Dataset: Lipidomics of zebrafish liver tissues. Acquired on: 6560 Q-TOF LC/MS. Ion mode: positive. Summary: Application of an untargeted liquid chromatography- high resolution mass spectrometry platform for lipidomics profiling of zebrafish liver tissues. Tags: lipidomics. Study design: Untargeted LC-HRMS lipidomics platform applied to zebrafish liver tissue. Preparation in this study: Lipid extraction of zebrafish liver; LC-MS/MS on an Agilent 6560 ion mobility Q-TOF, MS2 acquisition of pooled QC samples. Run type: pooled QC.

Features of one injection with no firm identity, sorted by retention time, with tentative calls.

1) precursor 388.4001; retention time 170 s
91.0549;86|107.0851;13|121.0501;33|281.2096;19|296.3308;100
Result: Tentatively N-Benzyldimethylstearyl ammonium, CCCCCCCCCCCCCCCCCC[N+](C)(C)Cc1ccccc1 or a related isomer (C27H50N, [M]+). Confidence 0.59.
Possible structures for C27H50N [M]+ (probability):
N-Benzyldimethylstearyl ammonium, CCCCCCCCCCCCCCCCCC[N+](C)(C)Cc1ccccc1: 0.14
other: 0.86
Peaks:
91.0549 C7H7+
107.0851 C8H11+
296.3308 C20H42N+

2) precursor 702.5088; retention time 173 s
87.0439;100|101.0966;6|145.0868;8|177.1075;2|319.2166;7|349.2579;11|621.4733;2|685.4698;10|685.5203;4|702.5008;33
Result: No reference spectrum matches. Ranked ion formulas (unconfirmed): C38H73NO8P+ 0.16. Small ions: 101.0966 C6H13O+, 87.0439 C4H7O2+.

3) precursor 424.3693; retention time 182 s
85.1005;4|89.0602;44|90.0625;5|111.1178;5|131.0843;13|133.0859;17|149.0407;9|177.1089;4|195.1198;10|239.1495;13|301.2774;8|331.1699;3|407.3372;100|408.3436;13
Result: [M+NH4]+ of C22H46O6; probably Laureth-5, CCCCCCCCCCCCOCCOCCOCCOCCOCCO or a near isomer. Class: Organooxygen compounds. Confidence 0.78.
Possible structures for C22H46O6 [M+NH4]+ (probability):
Laureth-5, CCCCCCCCCCCCOCCOCCOCCOCCOCCO: 0.78
CCCCCCCCC(C)CCOCCOCCOCCOCCOCCO: 0.03
other: 0.19
Peaks:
111.1178 C8H15+
131.0843 C10H11+
239.1495 C10H23O6+
407.3372 C22H47O6+

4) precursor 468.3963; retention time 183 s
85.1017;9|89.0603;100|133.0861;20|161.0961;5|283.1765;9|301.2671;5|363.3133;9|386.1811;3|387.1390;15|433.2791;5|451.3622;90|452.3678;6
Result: Tentatively Hexaethylene glycol monododecyl ether, CCCCCCCCCCCCOCCOCCOCCOCCOCCOCCO or a related isomer (C24H50O7, [M+NH4]+). Class: Organooxygen compounds. Confidence 0.66.
Possible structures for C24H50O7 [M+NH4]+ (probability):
Hexaethylene glycol monododecyl ether, CCCCCCCCCCCCOCCOCCOCCOCCOCCOCCO: 0.66
other: 0.34
Peaks:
85.1017 C6H13+
161.0961 C11H13O+
283.1765 C12H27O7+
451.3622 C24H51O7+

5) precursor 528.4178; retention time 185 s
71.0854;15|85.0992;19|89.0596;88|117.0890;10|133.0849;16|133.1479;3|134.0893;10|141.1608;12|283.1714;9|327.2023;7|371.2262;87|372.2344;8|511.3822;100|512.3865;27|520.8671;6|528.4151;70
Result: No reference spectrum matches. No confident formula. Small ions: 89.0596 C4H9O2+, 71.0854 C5H11+. Often a marker: 89.0596 (polyethylene glycol unit); isomers are possible.

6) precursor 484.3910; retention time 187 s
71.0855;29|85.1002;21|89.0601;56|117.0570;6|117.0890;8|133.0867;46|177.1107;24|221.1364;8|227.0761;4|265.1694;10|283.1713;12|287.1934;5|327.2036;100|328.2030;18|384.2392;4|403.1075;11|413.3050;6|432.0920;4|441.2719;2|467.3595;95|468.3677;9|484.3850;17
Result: Composition C24H54NO8+; not identified further. Class: Organooxygen compounds. This scan alone may not settle the call. Confidence 0.97.
Peaks:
71.0855 C5H11+
85.1002 C6H13+
89.0601 C4H9O2+
133.0867 C6H13O3+
177.1107 C8H17O4+
467.3595 C24H51O8+
484.3850 precursor

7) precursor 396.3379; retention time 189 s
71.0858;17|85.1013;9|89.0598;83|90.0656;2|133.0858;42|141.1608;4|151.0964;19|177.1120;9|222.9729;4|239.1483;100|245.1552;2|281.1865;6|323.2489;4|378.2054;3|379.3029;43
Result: Tentatively 2-[2-[2-[2-(2-decoxyethoxy)ethoxy]ethoxy]ethoxy]ethanol, CCCCCCCCCCOCCOCCOCCOCCOCCO or a related isomer (C20H42O6, [M+NH4]+). Class: Organooxygen compounds. Confidence 0.53.
Possible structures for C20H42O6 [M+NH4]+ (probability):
2-[2-[2-[2-(2-decoxyethoxy)ethoxy]ethoxy]ethoxy]ethanol, CCCCCCCCCCOCCOCCOCCOCCOCCO: 0.34
CCCCC(C)CCCCOCCOCCOCCOCCOCCO: 0.06
CCCCCC(CCC)COCCOCCOCCOCCOCCO: 0.04
other: 0.56
Peaks:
71.0858 C5H11+
85.1013 C6H13+
89.0598 C4H9O2+
133.0858 C6H13O3+
151.0964 C6H15O4+
177.1120 C8H17O4+
239.1483 C10H23O6+
379.3029 C20H43O6+

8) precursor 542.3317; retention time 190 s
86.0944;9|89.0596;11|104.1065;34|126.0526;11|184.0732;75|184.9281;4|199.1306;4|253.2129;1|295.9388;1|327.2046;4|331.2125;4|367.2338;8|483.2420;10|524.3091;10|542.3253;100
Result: Probably LPC 20:5, C28H48NO7P, as [M+H]+. Confidence 0.78.
Peaks:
104.1065 C5H14NO+
184.0732 C5H15NO4P+
542.3253 precursor

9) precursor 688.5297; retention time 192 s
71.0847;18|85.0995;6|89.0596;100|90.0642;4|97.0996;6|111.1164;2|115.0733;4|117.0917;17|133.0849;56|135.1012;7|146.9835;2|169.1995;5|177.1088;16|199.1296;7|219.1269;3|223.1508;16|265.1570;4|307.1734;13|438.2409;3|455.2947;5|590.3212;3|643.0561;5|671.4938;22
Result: Tentatively CCCCCCCCCCCCOCCOCCOCCOCCOCCOCCOCCOCCOCCOCCOCCO or a related isomer (C34H70O12, [M+NH4]+). Class: Organooxygen compounds. Confidence 0.62.
Possible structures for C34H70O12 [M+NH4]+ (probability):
CCCCCCCCCCCCOCCOCCOCCOCCOCCOCCOCCOCCOCCOCCOCCO: 0.62
other: 0.38
Peaks:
71.0847 C5H11+
89.0596 C4H9O2+
117.0917 C6H13O2+
133.0849 C6H13O3+
135.1012 C6H15O3+
265.1570 C19H21O+
307.1734 C14H27O7+
671.4938 C34H71O12+

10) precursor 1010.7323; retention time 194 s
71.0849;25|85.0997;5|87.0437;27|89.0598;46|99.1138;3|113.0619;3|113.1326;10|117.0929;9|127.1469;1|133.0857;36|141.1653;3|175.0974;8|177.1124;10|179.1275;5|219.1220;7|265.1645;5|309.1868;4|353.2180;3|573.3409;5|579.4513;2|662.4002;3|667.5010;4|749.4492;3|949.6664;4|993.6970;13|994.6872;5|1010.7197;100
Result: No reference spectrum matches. No confident formula. Neutral losses: NH3 to 993.6970. Small ions: 113.1326 C8H17+, 89.0598 C4H9O2+, 87.0437 C4H7O2+, 71.0849 C5H11+. Often a marker: 89.0598 (polyethylene glycol unit); isomers are possible.

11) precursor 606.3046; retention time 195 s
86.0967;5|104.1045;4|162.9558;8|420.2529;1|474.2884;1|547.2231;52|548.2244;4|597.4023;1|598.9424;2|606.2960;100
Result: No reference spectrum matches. No confident formula. Neutral losses: C3H9N to 547.2231. Small ions: 86.0967 C5H12N+.

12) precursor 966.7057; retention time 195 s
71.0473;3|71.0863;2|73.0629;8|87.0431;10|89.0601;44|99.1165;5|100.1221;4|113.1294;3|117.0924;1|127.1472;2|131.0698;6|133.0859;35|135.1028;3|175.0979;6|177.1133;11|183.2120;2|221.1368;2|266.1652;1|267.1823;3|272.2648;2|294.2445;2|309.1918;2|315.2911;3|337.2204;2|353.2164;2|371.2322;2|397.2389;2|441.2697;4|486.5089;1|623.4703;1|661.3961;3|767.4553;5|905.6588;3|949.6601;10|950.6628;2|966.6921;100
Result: C47H100NO18+; most likely C47H96O18 as [M+NH4]+. No structure assigned. Confidence 0.87.
Possible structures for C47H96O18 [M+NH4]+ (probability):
CCCCCCCCCCCCCOCCOCCOCCOCCOCCOCCOCCOCCOCCOCCOCCOCCOCCOCCOCCOCCOCCO: 0.28
CC(C)CCCCCCCCCCOCCOCCOCCOCCOCCOCCOCCOCCOCCOCCOCCOCCOCCOCCOCCOCCOCCO: 0.11
other: 0.61
Peaks:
71.0863 C5H11+
87.0431 C4H7O2+
89.0601 C4H9O2+
99.1165 C7H15+
127.1472 C9H19+
131.0698 C6H11O3+
133.0859 C6H13O3+
175.0979 C11H13NO+•
221.1368 C10H21O5+
309.1918 C14H29O7+
337.2204 C16H33O7+
353.2164 C16H33O8+
397.2389 C25H33O4+
441.2697 C20H41O10+
949.6601 C47H97O18+
966.6921 precursor

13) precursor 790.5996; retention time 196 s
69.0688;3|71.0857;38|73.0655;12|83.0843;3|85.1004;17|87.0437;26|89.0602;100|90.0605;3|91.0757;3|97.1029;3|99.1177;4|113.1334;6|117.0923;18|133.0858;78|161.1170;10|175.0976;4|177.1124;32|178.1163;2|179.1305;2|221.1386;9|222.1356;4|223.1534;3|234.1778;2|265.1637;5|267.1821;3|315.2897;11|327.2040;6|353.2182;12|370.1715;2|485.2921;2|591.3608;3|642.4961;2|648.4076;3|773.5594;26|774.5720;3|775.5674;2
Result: C39H84NO14+; most likely C39H80O14 as [M+NH4]+. No structure assigned. Class: Organooxygen compounds. Confidence 0.86.
Possible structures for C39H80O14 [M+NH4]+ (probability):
CCCCCCCCCCCCCOCCOCCOCCOCCOCCOCCOCCOCCOCCOCCOCCOCCOCCO: 0.26
CC(C)CCCCCCCCCCOCCOCCOCCOCCOCCOCCOCCOCCOCCOCCOCCOCCOCCO: 0.05
other: 0.69
Peaks:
71.0857 C5H11+
73.0655 C4H9O+
85.1004 C6H13+
87.0437 C4H7O2+
89.0602 C4H9O2+
113.1334 C8H17+
133.0858 C6H13O3+
161.1170 C8H17O3+
177.1124 C8H17O4+
221.1386 C10H21O5+
265.1637 C12H25O6+
315.2897 C19H39O3+
353.2182 C16H33O8+
773.5594 C39H81O14+

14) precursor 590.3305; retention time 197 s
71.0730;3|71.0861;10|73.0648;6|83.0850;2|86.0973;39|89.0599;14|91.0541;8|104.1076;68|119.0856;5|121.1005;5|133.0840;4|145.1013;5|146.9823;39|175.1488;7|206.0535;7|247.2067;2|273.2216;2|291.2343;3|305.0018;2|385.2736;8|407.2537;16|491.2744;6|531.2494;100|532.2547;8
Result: A weak lead: LPC 22:6, C30H50NO7P, [M+Na]+. Confidence 0.60.
Peaks:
71.0861 C5H11+
73.0648 C4H9O+
86.0973 C5H12N+
91.0541 C7H7+
104.1076 C5H14NO+
119.0856 C9H11+
121.1005 C9H13+
145.1013 C11H13+
146.9823 C2H5NaO4P+
175.1488 C13H19+
385.2736 C25H37O3+
531.2494 C27H41NaO7P+

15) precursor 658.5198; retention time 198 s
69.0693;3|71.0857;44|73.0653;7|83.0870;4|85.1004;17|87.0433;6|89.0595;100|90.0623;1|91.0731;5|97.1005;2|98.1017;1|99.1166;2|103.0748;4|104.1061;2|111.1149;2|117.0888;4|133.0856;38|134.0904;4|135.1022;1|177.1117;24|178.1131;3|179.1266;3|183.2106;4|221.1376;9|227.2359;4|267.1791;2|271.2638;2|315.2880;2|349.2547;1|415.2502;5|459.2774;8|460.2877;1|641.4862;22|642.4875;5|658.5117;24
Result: Tentatively C13-Alcohol-10-ethoxylate, CCCCCCCCCCCCCOCCOCCOCCOCCOCCOCCOCCOCCOCCOCCO or a related isomer (C33H68O11, [M+NH4]+). Class: Organooxygen compounds. Confidence 0.52.
Possible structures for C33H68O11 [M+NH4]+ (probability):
C13-Alcohol-10-ethoxylate, CCCCCCCCCCCCCOCCOCCOCCOCCOCCOCCOCCOCCOCCOCCO: 0.38
CC(C)CCCCCCCCCCOCCOCCOCCOCCOCCOCCOCCOCCOCCOCCO: 0.04
other: 0.58
Peaks:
71.0857 C5H11+
73.0653 C4H9O+
85.1004 C6H13+
87.0433 C4H7O2+
89.0595 C4H9O2+
133.0856 C6H13O3+
177.1117 C8H17O4+
221.1376 C10H21O5+
459.2774 C20H43O11+
641.4862 C33H69O11+
658.5117 precursor

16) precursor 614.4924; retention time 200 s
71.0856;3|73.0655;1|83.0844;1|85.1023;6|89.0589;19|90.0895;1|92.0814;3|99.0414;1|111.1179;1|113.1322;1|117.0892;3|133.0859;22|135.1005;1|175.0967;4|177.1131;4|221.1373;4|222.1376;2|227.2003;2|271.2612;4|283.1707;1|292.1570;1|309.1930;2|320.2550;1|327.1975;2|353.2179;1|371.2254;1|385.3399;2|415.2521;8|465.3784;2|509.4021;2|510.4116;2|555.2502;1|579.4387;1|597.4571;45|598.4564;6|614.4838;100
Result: Tentatively CCCCCCCCCCCCCOCCOCCOCCOCCOCCOCCOCCOCCOCCO or a related isomer (C31H64O10, [M+NH4]+). Class: Organooxygen compounds. Confidence 0.51.
Possible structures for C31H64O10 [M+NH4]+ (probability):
CCCCCCCCCCCCCOCCOCCOCCOCCOCCOCCOCCOCCOCCO: 0.37
CC(C)CCCCCCCCCCOCCOCCOCCOCCOCCOCCOCCOCCOCCO: 0.06
CCCCCCCCCCC(C)COCCOCCOCCOCCOCCOCCOCCOCCOCCO: 0.04
other: 0.53
Peaks:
71.0856 C5H11+
89.0589 C4H9O2+
133.0859 C6H13O3+
175.0967 C8H15O4+
177.1131 C8H17O4+
221.1373 C10H21O5+
227.2003 C14H27O2+
271.2612 C17H35O2+
415.2521 C18H39O10+
465.3784 C25H53O7+
597.4571 C31H65O10+
614.4838 precursor
